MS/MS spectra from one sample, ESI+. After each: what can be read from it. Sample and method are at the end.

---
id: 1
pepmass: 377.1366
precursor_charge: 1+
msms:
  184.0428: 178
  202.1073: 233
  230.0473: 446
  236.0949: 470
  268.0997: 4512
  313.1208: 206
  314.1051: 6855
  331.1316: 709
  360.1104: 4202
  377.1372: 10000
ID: Mass differences fit NH3 to 360.1104, CH2O2 to 331.1316. Formula candidates: C15H25N2O7S+ (98% of fragment height). If right, neutral C15H24N2O7S, [M+H]+. If C15H25N2O7S+: fragments: 360.1104 C15H22NO7S+, 331.1316 C14H23N2O5S+, 314.1051 C14H20NO5S+, 268.0997 C13H18NO3S+, 236.0949 C9H18NO4S+, 230.0473 C9H12NO4S+. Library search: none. Retention time: 2.4 min.

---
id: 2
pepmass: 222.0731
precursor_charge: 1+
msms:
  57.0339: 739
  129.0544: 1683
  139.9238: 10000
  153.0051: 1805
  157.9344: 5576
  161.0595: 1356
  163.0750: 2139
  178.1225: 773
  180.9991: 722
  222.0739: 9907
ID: Tentative composition C9H13NNaO4+. This ion alone may not settle the call. Much of the strong signal is not assigned to this ion. Retention time: 2.5 min.

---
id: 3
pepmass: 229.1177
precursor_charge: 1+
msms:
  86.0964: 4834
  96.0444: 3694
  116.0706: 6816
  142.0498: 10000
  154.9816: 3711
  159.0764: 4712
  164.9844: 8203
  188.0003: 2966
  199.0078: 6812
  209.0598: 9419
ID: Tentative composition C10H17N2O4+. Retention time: 2.5 min.

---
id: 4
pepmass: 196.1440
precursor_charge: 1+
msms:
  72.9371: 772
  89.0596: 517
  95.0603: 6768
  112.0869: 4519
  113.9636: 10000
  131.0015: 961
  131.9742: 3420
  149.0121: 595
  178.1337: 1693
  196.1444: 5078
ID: Mass differences fit H2O to 178.1337. Low-mass fragments fit 112.0869 C5H10N3+, 95.0603 C5H7N2+. No confident formula. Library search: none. Retention time: 2.5 min.

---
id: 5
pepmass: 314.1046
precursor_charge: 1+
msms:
  61.0109: 329
  87.0263: 699  # C4H7S+
  133.0317: 10000  # C5H9O2S+
  182.0809: 459  # C9H12NO3+
  200.0917: 696  # C9H14NO4+
  268.1542: 492
  314.1054: 1266  # precursor
ID: Tentative composition C14H20NO5S+. Class: Carboxylic acids and derivatives. (p = 0.73). Retention time: 2.5 min.

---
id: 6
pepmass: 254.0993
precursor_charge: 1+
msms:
  69.0336: 698  # C4H5O+
  69.0700: 178  # C5H9+
  81.0699: 229  # C6H9+
  140.0341: 2037  # C6H6NO3+
  165.0540: 158  # C9H9O3+ (CH8NNaO2 lost)
  208.0970: 234
  208.1328: 1028
  213.0018: 322
  236.0906: 220
  254.0998: 10000  # precursor
ID: C10H17NNaO5+; most likely C10H17NO5 as [M+Na]+. No structure assigned. This ion alone may not settle the call. (p = 0.78). Retention time: 2.5 min.

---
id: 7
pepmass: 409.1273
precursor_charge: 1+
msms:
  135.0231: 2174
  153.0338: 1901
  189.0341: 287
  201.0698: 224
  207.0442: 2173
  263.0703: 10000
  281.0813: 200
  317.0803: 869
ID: Mass differences fit C6H10O4 to 263.0703. Formula candidates: C23H21O7+ (92% of fragment height); C24H17N4O3+ (95% of fragment height). If C23H21O7+: main product ions: 317.0803 C20H13O4+, 263.0703 C17H11O3+. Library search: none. Retention time: 2.7 min.

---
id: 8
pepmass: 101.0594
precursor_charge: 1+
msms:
  55.0545: 10000  # C4H7+ (CH2O2 lost)
  59.0494: 2900  # C3H7O+ (C2H2O lost)
  60.0446: 3489
  83.0491: 1610  # C5H7O+ (H2O lost)
  101.0597: 2954  # precursor
ID: Tentatively 5-valerolactone, O=C1CCCCO1 (C5H8O2, [M+H]+). Class: Lactones. (p = 0.63). Retention time: 2.7 min.
Candidates for C5H8O2 [M+H]+, with the chance of each: 5-valerolactone, O=C1CCCCO1: 63% | Gamma-Valerolactone, CC1CCC(=O)O1: 5% | something else: 32%

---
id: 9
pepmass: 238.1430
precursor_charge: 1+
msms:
  120.0807: 5459  # C8H10N+
  149.9610: 1724
  151.9765: 1499
  163.9766: 2029
  166.0863: 1742  # C9H12NO2+ (C4H8O lost)
  174.1276: 8379  # C12H16N+ (CH2O2 + H2O lost)
  177.9922: 10000
  192.1381: 8071  # C12H18NO+ (CH2O2 lost)
  220.1330: 4268  # C13H18NO2+ (H2O lost)
  238.1434: 6045  # precursor
ID: C13H20NO3+; most likely C13H19NO3 as [M+H]+. No structure assigned. (p = 1.00). Retention time: 2.7 min.
Candidates for C13H19NO3 [M+H]+, with the chance of each: CC(O)C(C)NC(Cc1ccccc1)C(=O)O (in silico): 21% | something else: 79%

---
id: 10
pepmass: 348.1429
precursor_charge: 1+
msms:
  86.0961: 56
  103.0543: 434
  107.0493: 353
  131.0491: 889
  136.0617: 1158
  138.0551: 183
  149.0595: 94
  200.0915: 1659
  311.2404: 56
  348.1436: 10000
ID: Low-mass fragments fit 138.0551 C7H8NO2+, 136.0617 C5H6N5+, 107.0493 C7H7O+, 103.0543 C8H7+. No confident formula. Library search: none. Retention time: 2.8 min.

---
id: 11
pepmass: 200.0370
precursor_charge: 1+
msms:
  74.0964: 596
  125.0025: 603
  126.0371: 8999  # C6H8NS+ (C2H2O3 lost)
  128.9507: 1362
  146.9614: 712
  154.0321: 2546  # C7H8NOS+ (CH2O2 lost)
  158.0030: 509
  158.9616: 502
  172.0425: 1959  # C7H10NO2S+ (CO lost)
  200.0374: 10000  # precursor
ID: Tentative composition C8H10NO3S+. (p = 0.85). Retention time: 2.8 min.

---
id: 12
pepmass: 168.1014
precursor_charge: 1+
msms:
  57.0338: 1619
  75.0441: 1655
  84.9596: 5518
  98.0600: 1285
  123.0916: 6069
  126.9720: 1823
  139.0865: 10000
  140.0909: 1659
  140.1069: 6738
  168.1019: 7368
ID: Tentative composition C9H14NO2+. Retention time: 2.9 min.

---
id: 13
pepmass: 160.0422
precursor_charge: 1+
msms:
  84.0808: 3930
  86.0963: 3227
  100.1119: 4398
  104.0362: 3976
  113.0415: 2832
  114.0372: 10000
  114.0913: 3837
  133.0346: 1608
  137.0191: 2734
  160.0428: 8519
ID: Tentative composition C6H10NO2S+. Retention time: 3.0 min.

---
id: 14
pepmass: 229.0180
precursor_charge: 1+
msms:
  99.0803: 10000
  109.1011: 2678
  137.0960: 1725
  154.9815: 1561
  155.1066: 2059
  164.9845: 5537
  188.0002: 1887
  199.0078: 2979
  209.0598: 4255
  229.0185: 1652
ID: Reads as iron adduct ion (FeC5H17O4S+). A better scan would help confirm this. (p = 0.87). Retention time: 3.0 min.

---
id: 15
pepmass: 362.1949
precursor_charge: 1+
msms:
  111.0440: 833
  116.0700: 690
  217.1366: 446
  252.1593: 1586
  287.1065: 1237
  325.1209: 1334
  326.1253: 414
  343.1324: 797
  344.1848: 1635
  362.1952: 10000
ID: Tentative composition C20H28NO5+. Retention time: 3.3 min.

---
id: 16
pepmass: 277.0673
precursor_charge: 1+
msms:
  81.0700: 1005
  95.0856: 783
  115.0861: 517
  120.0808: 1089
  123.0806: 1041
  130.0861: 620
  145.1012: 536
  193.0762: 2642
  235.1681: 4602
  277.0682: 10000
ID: Low-mass fragments fit 123.0806 C8H11O+, 115.0861 C5H11N2O+, 95.0856 C7H11+, 81.0700 C6H9+. No confident formula. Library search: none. Retention time: 3.4 min.

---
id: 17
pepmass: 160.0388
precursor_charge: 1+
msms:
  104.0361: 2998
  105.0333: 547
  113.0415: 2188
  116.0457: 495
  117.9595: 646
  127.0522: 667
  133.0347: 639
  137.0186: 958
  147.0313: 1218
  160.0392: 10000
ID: Composition C9H6NO2+; not identified further. This ion alone may not settle the call. Retention time: 3.5 min.

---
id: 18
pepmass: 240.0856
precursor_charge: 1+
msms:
  84.9595: 1564
  89.0597: 1888  # C4H9O2+
  102.0547: 1443  # C4H8NO2+
  121.0284: 10000  # C7H5O2+
  148.0755: 2646  # C9H10NO+ (C2H4O4 lost)
  194.0812: 8506  # C10H12NO3+ (CH2O2 lost)
  211.0752: 3633
  217.0478: 2947
  222.0762: 2520  # C11H12NO4+ (H2O lost)
  224.0837: 2056
ID: C11H14NO5+; most likely C11H13NO5 as [M+H]+. No structure assigned. Class: Carboxylic acids and derivatives. (p = 0.77). Retention time: 3.5 min.

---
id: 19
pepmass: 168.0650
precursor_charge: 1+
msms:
  57.0337: 591  # C3H5O+
  75.0440: 638  # C3H7O2+ (C5H3NO lost)
  84.9596: 3567
  94.0650: 10000  # C6H8N+ (C2H2O3 lost)
  102.9701: 569
  122.0599: 4663  # C7H8NO+ (CH2O2 lost)
  125.9536: 843
  126.9719: 1101
  140.0705: 5908  # C7H10NO2+ (CO lost)
  140.9511: 743
ID: C8H10NO3+; most likely C8H9NO3 as [M+H]+. No structure assigned. (p = 0.82). Retention time: 3.5 min.

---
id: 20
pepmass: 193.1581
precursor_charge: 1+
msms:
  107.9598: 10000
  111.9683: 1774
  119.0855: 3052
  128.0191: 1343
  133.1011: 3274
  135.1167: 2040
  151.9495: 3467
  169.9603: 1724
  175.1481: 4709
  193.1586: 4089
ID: Composition C13H21O+; not identified further. Retention time: 3.6 min.

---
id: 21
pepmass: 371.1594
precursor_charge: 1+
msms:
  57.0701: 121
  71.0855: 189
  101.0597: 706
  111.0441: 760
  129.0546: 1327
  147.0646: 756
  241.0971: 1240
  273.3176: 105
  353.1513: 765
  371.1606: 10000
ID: Low-mass fragments fit 129.0546 C6H9O3+, 111.0441 C6H7O2+, 101.0597 C5H9O2+, 71.0855 C5H11+, 57.0701 C4H9+. No confident formula. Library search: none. Retention time: 4.0 min.

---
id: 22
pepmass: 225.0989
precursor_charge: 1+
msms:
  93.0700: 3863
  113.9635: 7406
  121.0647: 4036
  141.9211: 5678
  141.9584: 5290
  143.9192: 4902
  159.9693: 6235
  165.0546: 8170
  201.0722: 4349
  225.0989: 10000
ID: Composition C12H14N2NaO+; not identified further. This ion alone may not settle the call. Much of the strong signal is not assigned to this ion. Retention time: 4.1 min.

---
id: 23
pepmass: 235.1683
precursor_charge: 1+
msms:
  112.9910: 2042
  119.0857: 2072  # C9H11+
  131.0016: 4451
  149.0122: 5371
  161.1329: 2690  # C12H17+ (C3H6O2 lost)
  175.1120: 1635  # C12H15O+ (C3H8O lost)
  179.1066: 1633  # C11H15O2+ (C4H8 lost)
  193.9971: 1880
  217.1591: 2859  # C15H21O+ (H2O lost)
  235.1690: 10000  # precursor
ID: C15H23O2+; most likely C15H22O2 as [M+H]+. No structure assigned. (p = 0.75). Retention time: 4.4 min.

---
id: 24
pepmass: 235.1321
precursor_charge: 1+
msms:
  93.0700: 450  # C7H9+
  109.9588: 378
  112.9906: 541
  131.0015: 1226
  137.0596: 10000  # C8H9O2+ (C6H10O lost)
  149.0122: 1744
  179.1065: 430  # C11H15O2+ (C3H4O lost)
  193.9973: 411
  217.1220: 547  # C14H17O2+ (H2O lost)
  235.1314: 453  # precursor
ID: Tentative composition C14H19O3+. This ion alone may not settle the call. (p = 0.85). Retention time: 4.6 min.

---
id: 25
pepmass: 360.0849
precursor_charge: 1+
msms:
  80.0493: 209
  132.0443: 10000  # C8H6NO+
  133.0520: 4380  # C8H7NO+•
  227.0333: 1965  # C13H7O4+
  265.0495: 453  # C16H9O4+ (C5H5NO lost)
  304.0952: 263
  314.0808: 2966  # C20H12NO3+ (CH2O2 lost)
  332.0913: 8516  # C20H14NO4+ (CO lost)
  342.0756: 5815  # C21H12NO4+ (H2O lost)
  360.0859: 9565  # precursor
ID: Tentative composition C21H14NO5+. (p = 0.81). Retention time: 4.8 min.

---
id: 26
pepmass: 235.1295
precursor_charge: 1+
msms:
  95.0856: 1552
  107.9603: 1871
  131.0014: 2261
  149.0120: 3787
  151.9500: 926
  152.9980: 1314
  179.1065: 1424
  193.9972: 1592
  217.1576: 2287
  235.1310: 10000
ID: Tentative composition C12H20NaO3+. This spectrum alone may not be enough to confirm it. Retention time: 5.0 min.

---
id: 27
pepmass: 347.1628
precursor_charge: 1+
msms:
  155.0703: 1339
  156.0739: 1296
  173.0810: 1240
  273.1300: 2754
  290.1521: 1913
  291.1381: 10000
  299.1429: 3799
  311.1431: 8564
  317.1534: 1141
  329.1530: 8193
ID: Mass differences fit H2O to 329.1530, CH2O to 317.1534, 2 H2O to 311.1431. Formula candidates: C23H23O3+ (56% of fragment height). If C23H23O3+: main product ions: 329.1530 C23H21O2+, 317.1534 C22H21O2+, 311.1431 C23H19O+, 299.1429 C22H19O+, 291.1381 C20H19O2+, 155.0703 C8H11O3+. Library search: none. Retention time: 5.1 min.

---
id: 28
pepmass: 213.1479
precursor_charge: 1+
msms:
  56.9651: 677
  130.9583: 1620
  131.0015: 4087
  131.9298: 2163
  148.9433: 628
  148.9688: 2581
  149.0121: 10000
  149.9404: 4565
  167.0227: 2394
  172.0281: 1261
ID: Composition C12H21O3+; not identified further. A better scan would help confirm this. Much of the strong signal is not assigned to this ion. Retention time: 5.1 min.

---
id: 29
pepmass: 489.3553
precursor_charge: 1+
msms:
  161.1322: 1044  # C12H17+
  173.1316: 1123  # C13H17+
  177.1637: 1247  # C13H21+
  187.1470: 1530  # C14H19+
  189.1634: 5532  # C14H21+
  201.1636: 3845  # C15H21+
  203.1790: 1311  # C15H23+
  205.1589: 10000  # C14H21O+
  207.1743: 1240  # C14H23O+
  407.3322: 1200
ID: Likely euscaphic acid, CC1CCC2(C(=O)O)CCC3(C)C(=CCC4C5(C)CC(O)C(O)C(C)(C)C5CCC43C)C2C1(C)O or a close isomer (C30H48O5, [M+H]+). (p = 0.85). Retention time: 5.2 min.
Candidates for C30H48O5 [M+H]+, with the chance of each: euscaphic acid, CC1CCC2(C(=O)O)CCC3(C)C(=CCC4C5(C)CC(O)C(O)C(C)(C)C5CCC43C)C2C1(C)O: 23% | arjunic acid, CC1(C)CCC2(C(=O)O)CCC3(C)C(=CCC4C5(C)CC(O)C(O)C(C)(C)C5CCC43C)C2C1O: 7% | CC(C(=O)O)C1(O)CCC2C3=CCC4C5(C)CC(O)C(O)C(C)(C)C5CCC4(C)C3(C)CCC21C: 4% | CC1(C)CCC2(C(=O)O)CCC3(C)C(=CCC4C5(C)CC(O)C(O)C(C)(C)C5CCC43C)C2(O)C1: 4% | something else: 62%

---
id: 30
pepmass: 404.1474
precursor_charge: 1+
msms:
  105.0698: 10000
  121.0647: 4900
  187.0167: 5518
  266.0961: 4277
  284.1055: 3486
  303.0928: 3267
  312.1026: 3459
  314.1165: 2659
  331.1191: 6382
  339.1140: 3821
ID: Low-mass fragments fit 121.0647 C8H9O+, 105.0698 C8H9+. Formula candidates: C16H26N3O7S+ (86% of fragment height). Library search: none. Retention time: 5.7 min.

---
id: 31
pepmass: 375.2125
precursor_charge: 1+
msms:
  139.0366: 4573  # C5H8NaO3+
  187.0171: 1255
  205.0274: 567
  217.0500: 356
  259.1665: 1550  # C15H24NaO2+
  260.0082: 373
  260.9554: 375
  316.1523: 331
  357.2040: 1562  # C20H30NaO4+ (H2O lost)
  375.2135: 10000  # precursor
ID: Tentatively the lipid FA 20:4;O3 (C20H32O5, [M+Na]+). (p = 0.55). Retention time: 6.0 min.

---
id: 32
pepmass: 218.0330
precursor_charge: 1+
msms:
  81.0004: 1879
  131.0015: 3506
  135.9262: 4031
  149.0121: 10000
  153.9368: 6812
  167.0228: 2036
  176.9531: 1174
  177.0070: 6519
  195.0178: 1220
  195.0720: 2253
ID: No confident formula. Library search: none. Retention time: 6.1 min.

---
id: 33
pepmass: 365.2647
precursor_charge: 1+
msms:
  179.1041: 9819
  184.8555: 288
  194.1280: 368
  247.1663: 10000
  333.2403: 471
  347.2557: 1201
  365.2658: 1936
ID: Mass differences fit H2O to 347.2557. Formula candidates: C20H38NaO4+ (94% of fragment height); C20H36F3O2+ (94% of fragment height). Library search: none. Retention time: 6.1 min.

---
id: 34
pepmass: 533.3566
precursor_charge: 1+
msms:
  116.0732: 408
  175.2008: 356
  179.8349: 387
  287.2113: 10000  # C18H27N2O+
  315.2063: 5161  # C19H27N2O2+
  333.2165: 9214  # C19H29N2O3+
  351.2273: 608  # C19H31N2O4+
ID: Tentative composition C30H49N2O6+. (p = 0.76). Retention time: 6.5 min.

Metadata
Species: Hylobates lar
Mass spectrometer: Q Exactive
Material: feces
Extract: 50% methanol
Method: LC-MS/MS, Q Exactive, DDA
Data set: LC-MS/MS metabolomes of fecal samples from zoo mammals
